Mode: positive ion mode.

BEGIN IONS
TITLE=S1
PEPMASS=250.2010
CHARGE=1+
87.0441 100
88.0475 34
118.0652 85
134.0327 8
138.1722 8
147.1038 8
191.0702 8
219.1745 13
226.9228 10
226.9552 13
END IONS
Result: No confident match or formula. RT = 3.6 min

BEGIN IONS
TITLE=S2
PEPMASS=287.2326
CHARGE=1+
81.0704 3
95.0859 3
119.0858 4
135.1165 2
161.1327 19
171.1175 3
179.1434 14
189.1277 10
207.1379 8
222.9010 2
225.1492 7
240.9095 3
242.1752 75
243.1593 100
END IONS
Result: Composition C15H31N2O3+; not identified further. This scan alone may not settle the call. Some main peaks are unassigned, so the spectrum may be mixed. RT = 3.3 min

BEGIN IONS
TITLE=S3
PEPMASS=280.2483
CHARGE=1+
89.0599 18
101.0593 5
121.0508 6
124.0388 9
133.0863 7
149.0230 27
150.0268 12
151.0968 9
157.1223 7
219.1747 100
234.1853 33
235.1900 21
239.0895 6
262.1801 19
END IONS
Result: Best ion formula, uncertain: C14H34NO4+. This scan alone may not settle the call. Some main peaks are unassigned, so the spectrum may be mixed. RT = 3.8 min

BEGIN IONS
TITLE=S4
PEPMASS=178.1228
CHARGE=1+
91.0543 13 C7H7+ (C4H9NO lost)
119.0493 39 C8H7O+ (C3H9N lost)
178.1228 100 precursor
END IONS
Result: Composition C11H16NO+; not identified further. Estimated probability 1.00. RT = 3.1 min.
Ranked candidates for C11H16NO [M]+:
- 0.28 trimethyl(phenacyl)azanium, C[N+](C)(C)CC(=O)c1ccccc1
- 0.18 (2-formylphenyl)methyl-trimethylazanium, C[N+](C)(C)Cc1ccccc1C=O
- 0.13 [(E)-2-(4-hydroxyphenyl)ethenyl]-trimethylazanium, C[N+](C)(C)C=Cc1ccc(O)cc1
- 0.05 trimethyl-(4-methylbenzoyl)azanium, Cc1ccc(C(=O)[N+](C)(C)C)cc1
- 0.36 other

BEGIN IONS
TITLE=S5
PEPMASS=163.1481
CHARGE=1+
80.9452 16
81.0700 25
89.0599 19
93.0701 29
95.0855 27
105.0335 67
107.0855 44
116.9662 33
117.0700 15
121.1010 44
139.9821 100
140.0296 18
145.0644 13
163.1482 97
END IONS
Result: Composition C12H19+; not identified further. Possibly formed in the source. RT = 3.7 min

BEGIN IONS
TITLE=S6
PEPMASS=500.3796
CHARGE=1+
99.0804 2
101.0963 2
115.0753 12 C6H11O2+
117.0911 100 C6H13O2+
175.1331 44 C9H19O3+
233.1750 17 C12H25O4+
251.1858 2
291.2166 6
447.3469 7
483.3515 12 C24H51O9+ (NH3 lost)
END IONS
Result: Likely PPG (8), CC(O)COC(C)COC(C)COC(C)COC(C)COC(C)COC(C)COC(C)CO (C24H50O9, [M+NH4]+). Estimated probability 0.77. RT = 3.9 min.
Ranked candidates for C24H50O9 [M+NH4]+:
- 0.77 PPG (8), CC(O)COC(C)COC(C)COC(C)COC(C)COC(C)COC(C)COC(C)CO
- 0.05 OCCCOCCCOCCCOCCCOCCCOCCCOCCCOCCCO
- 0.04 CC(O)COC(C)COC(C)COC(C)COCC(C)OCC(C)OCC(C)OCC(C)O
- 0.14 other

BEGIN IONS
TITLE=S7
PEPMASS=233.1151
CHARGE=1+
100.0758 4 C5H10NO+
100.9305 2
107.0604 53 C6H7N2+
124.0866 2 C6H10N3+
166.9812 9
233.1146 100 precursor
END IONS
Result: Best ion formula, uncertain: C10H13N6O+. Possibly formed in the source. Estimated probability 0.88. RT = 3.7 min

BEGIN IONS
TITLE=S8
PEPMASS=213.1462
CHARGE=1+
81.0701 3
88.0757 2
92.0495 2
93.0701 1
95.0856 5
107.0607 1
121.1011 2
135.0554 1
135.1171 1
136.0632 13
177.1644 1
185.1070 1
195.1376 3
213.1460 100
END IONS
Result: Composition C10H22NaO3+; not identified further. This ion alone may not settle the call. RT = 3.7 min

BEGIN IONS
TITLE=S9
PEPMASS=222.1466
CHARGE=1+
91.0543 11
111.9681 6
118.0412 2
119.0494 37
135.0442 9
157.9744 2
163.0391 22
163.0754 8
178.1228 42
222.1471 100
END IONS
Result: Best ion formula, uncertain: C11H21NNaO2+. RT = 3.2 min

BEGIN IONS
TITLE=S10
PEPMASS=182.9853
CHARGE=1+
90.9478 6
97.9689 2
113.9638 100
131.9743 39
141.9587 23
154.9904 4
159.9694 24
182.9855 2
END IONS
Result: Reads as inorganic or metal-containing ion. Estimated probability 0.80. RT = 3.6 min

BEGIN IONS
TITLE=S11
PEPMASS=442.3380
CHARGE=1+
99.0805 4
115.0755 7 C6H11O2+
117.0911 100 C6H13O2+
175.1330 45 C9H19O3+
233.1751 15 C12H25O4+
251.1853 5 C12H27O5+
291.2164 4
425.3112 16 C21H45O8+ (NH3 lost)
END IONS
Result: Likely PPG (7), CC(O)COC(C)COC(C)COC(C)COC(C)COC(C)COC(C)CO (C21H44O8, [M+NH4]+). Class: Organooxygen compounds. Estimated probability 0.76. RT = 3.6 min.
Ranked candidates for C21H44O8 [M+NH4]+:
- 0.76 PPG (7), CC(O)COC(C)COC(C)COC(C)COC(C)COC(C)COC(C)CO
- 0.04 CC(O)COCC(C)OCC(C)OCC(C)OCC(C)OCC(C)OCC(C)O
- 0.20 other

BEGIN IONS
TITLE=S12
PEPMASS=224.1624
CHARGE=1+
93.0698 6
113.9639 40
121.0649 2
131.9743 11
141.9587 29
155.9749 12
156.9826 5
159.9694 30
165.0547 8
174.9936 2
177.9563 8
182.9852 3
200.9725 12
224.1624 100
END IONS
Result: Composition C11H23NNaO2+; not identified further. This ion alone may not settle the call. Some main peaks are unassigned, so the spectrum may be mixed. RT = 3.1 min

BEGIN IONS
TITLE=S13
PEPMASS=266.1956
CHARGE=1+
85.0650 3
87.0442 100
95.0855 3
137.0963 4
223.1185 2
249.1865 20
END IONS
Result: Formula candidates: C12H28NO5+ (score 0.37, explains 66%). RT = 3.7 min

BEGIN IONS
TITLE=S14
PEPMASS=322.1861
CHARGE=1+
75.0585 2
75.0905 2
102.9244 2
133.0502 3
157.0497 100 C7H9O4+
161.0992 2
185.2174 2
190.0535 3
203.0915 34 C9H15O5+
239.0902 2
277.1293 3
END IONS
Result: Ion C14H28NO7+, likely [M+NH4]+ of C14H24O7; structure open. Estimated probability 0.87. RT = 3.5 min

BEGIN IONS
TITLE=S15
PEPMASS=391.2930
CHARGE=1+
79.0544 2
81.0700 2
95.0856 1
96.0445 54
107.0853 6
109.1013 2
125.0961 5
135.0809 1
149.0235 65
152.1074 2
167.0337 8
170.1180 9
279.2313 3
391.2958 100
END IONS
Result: Low-mass fragments fit 170.1180 C9H16NO2+, 125.0961 C8H13O+, 107.0853 C8H11+, 96.0445 C5H6NO+. RT = 3.9 min

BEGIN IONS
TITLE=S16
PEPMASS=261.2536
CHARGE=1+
81.0701 8 C6H9+
83.0855 6 C6H11+
91.8592 5
95.0856 9 C7H11+
97.1016 7 C7H13+
107.0856 8 C8H11+
120.9852 5
163.1483 45
181.1587 32
198.1852 31 C12H24NO+ (C2H9NO lost)
205.1227 11
216.1961 100 C12H26NO2+ (C2H7N lost)
238.9677 6
249.8699 5
END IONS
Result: Best ion formula, uncertain: C14H33N2O2+. Estimated probability 0.53. RT = 3.5 min

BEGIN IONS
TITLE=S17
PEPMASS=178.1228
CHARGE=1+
91.0543 13 C7H7+ (C4H9NO lost)
119.0493 40 C8H7O+ (C3H9N lost)
178.1228 100 precursor
END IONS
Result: Composition C11H16NO+; not identified further. Estimated probability 1.00. RT = 3.3 min.
Ranked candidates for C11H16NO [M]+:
- 0.28 trimethyl(phenacyl)azanium, C[N+](C)(C)CC(=O)c1ccccc1
- 0.18 (2-formylphenyl)methyl-trimethylazanium, C[N+](C)(C)Cc1ccccc1C=O
- 0.13 [(E)-2-(4-hydroxyphenyl)ethenyl]-trimethylazanium, C[N+](C)(C)C=Cc1ccc(O)cc1
- 0.05 trimethyl-(4-methylbenzoyl)azanium, Cc1ccc(C(=O)[N+](C)(C)C)cc1
- 0.36 other

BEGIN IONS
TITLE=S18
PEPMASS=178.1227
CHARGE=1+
91.0543 12 C7H7+ (C4H9NO lost)
119.0492 40 C8H7O+ (C3H9N lost)
178.1228 100 precursor
END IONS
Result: Composition C11H16NO+; not identified further. Estimated probability 1.00. RT = 3.2 min

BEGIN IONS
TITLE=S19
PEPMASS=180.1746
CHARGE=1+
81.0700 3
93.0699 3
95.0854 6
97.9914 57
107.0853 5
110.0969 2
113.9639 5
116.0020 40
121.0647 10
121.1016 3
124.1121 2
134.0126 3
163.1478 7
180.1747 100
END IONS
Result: Composition C12H22N+; not identified further. This scan alone may not settle the call. RT = 3.7 min

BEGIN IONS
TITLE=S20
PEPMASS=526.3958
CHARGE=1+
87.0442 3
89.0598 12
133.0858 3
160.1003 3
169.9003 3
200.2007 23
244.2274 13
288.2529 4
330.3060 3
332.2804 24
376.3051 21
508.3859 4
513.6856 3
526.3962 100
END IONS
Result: Losses from the precursor: H2O to 508.3859. Formula candidates: C26H56NO9+ (score 0.83, explains 81%). The first would be C26H55NO9 as [M+H]+. Assuming C26H56NO9+: fragments: 508.3859 C26H54NO8+, 376.3051 C20H42NO5+, 332.2804 C18H38NO4+, 288.2529 C16H34NO3+, 244.2274 C14H30NO2+, 200.2007 C12H26NO+, 133.0858 C6H13O3+, 89.0598 C4H9O2+, 87.0442 C4H7O2+. RT = 3.4 min

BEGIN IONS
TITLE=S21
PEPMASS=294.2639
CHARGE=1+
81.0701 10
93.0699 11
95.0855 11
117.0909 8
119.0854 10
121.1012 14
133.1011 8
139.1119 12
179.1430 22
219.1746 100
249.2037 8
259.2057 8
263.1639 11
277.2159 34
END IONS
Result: Composition C15H36NO4+; not identified further. This scan alone may not settle the call. Some main peaks are unassigned, so the spectrum may be mixed. RT = 3.9 min

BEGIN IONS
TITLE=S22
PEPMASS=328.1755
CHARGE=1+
81.0700 30 C6H9+
109.1012 62 C8H13+
125.0964 27 C8H13O+
155.1062 32 C9H15O2+
170.1171 27 C9H16NO2+
172.1334 63 C9H18NO2+
173.1178 70 C9H17O3+
184.1695 34 C11H22NO+
193.1222 67 C12H17O2+
207.0657 97
210.1491 50 C12H20NO2+
275.1999 76
292.2269 100
293.2091 84
END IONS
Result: Best ion formula, uncertain: C16H26NO6+. Estimated probability 0.69. RT = 3.6 min

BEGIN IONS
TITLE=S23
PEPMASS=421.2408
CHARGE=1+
177.0884 100 C7H9N6+
207.0990 77 C8H11N6O+
253.1408 5
283.1510 39 C10H23N2O7+
301.1613 6 C11H21N6O4+
329.1935 4
END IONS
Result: Likely COCOCN(COC)c1nc(N(COC)COC)nc(N(COC)COC)n1 (C16H32N6O7, [M+H]+). Estimated probability 0.76. RT = 3.7 min.
Ranked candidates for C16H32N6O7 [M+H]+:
- 0.76 COCOCN(COC)c1nc(N(COC)COC)nc(N(COC)COC)n1
- 0.24 other

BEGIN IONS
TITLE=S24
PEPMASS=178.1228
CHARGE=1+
91.0543 13 C7H7+ (C4H9NO lost)
119.0493 38 C8H7O+ (C3H9N lost)
178.1228 100 precursor
END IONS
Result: Composition C11H16NO+; not identified further. Estimated probability 1.00. RT = 3.8 min.
Ranked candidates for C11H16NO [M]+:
- 0.28 trimethyl(phenacyl)azanium, C[N+](C)(C)CC(=O)c1ccccc1
- 0.18 (2-formylphenyl)methyl-trimethylazanium, C[N+](C)(C)Cc1ccccc1C=O
- 0.13 [(E)-2-(4-hydroxyphenyl)ethenyl]-trimethylazanium, C[N+](C)(C)C=Cc1ccc(O)cc1
- 0.05 trimethyl-(4-methylbenzoyl)azanium, Cc1ccc(C(=O)[N+](C)(C)C)cc1
- 0.36 other

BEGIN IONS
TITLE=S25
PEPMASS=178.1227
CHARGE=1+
91.0543 12 C7H7+ (C4H9NO lost)
119.0492 42 C8H7O+ (C3H9N lost)
178.1227 100 precursor
END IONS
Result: Composition C11H16NO+; not identified further. Estimated probability 1.00. RT = 3.9 min

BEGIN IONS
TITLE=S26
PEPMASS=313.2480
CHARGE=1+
84.9598 19
153.0910 27 C9H13O2+
170.1178 25 C9H16NO2+
192.9103 28
220.9059 18
232.2061 16 C16H26N+ (CH7NO3 lost)
238.9159 17
248.9006 46
261.1847 26
266.9109 41
278.2112 31 C17H28NO2+ (H2O + NH3 lost)
279.1946 28
296.2219 100 C17H30NO3+ (NH3 lost)
313.2458 31 precursor
END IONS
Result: Best ion formula, uncertain: C17H33N2O3+. Estimated probability 0.84. RT = 3.3 min

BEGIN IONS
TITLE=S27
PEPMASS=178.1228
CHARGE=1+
91.0543 13 C7H7+ (C4H9NO lost)
119.0492 39 C8H7O+ (C3H9N lost)
178.1228 100 precursor
END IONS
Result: Composition C11H16NO+; not identified further. Estimated probability 1.00. RT = 3.5 min.
Ranked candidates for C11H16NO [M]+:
- 0.28 trimethyl(phenacyl)azanium, C[N+](C)(C)CC(=O)c1ccccc1
- 0.18 (2-formylphenyl)methyl-trimethylazanium, C[N+](C)(C)Cc1ccccc1C=O
- 0.13 [(E)-2-(4-hydroxyphenyl)ethenyl]-trimethylazanium, C[N+](C)(C)C=Cc1ccc(O)cc1
- 0.05 trimethyl-(4-methylbenzoyl)azanium, Cc1ccc(C(=O)[N+](C)(C)C)cc1
- 0.36 other

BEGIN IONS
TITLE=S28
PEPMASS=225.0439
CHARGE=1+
80.9466 3
87.0264 8 C4H7S+
89.0421 13 C4H9S+
105.0373 5 C4H9OS+
106.9985 5 C3H7S2+
112.9185 5
137.0091 78 C4H9OS2+ (C4H8S lost)
168.9813 100 C4H9OS3+ (C4H8 lost)
225.0441 13 precursor
END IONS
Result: Best ion formula, uncertain: C8H17OS3+. Estimated probability 0.68. RT = 3.4 min.
Ranked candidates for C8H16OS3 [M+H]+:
- 0.08 CC1(C)CS(=O)CC(C)(C)SS1 (in silico)
- 0.05 Foetisulfide A, CCC(C)SSCC=C[S+](C)[O-]
- 0.04 CC1(C)CS(=O)C(C)(C)CSS1 (in silico)
- 0.03 CC1(C)CSSCC(C)(C)S1=O (in silico)
- 0.80 other

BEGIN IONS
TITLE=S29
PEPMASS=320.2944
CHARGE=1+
81.9549 1
91.0543 31 C7H7+
147.0656 2
157.1226 2
228.2321 21 C14H30NO+ (C7H8 lost)
233.1892 2 C16H25O+ (C5H13N lost)
253.0767 2
302.2120 3
320.2942 100 precursor
END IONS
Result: Ion C21H38NO+, likely [M]+ of C21H38NO; structure open. Estimated probability 0.90. RT = 3.9 min.
Ranked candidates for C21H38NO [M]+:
- 0.48 benzyl-(12-hydroxydodecyl)-dimethylazanium, C[N+](C)(CCCCCCCCCCCCO)Cc1ccccc1
- 0.12 benzyl-(2-hydroxydodecyl)-dimethylazanium, CCCCCCCCCCC(O)C[N+](C)(C)Cc1ccccc1
- 0.10 benzyl-(11-hydroxydodecyl)-dimethylazanium, CC(O)CCCCCCCCCC[N+](C)(C)Cc1ccccc1
- 0.30 other

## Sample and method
Sample origin: Amycolatopsis
Mass spectrometer: Q-Exactive
Preparation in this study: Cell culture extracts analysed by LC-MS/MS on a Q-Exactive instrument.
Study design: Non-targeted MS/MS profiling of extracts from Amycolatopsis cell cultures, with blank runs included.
Material: cell culture extract
Method: Q-Exactive LC-MS/MS
Dataset: Amycolatopsis Extracts
Tags: Amycolatopsis, LC-MS/MS, extracts
Accession: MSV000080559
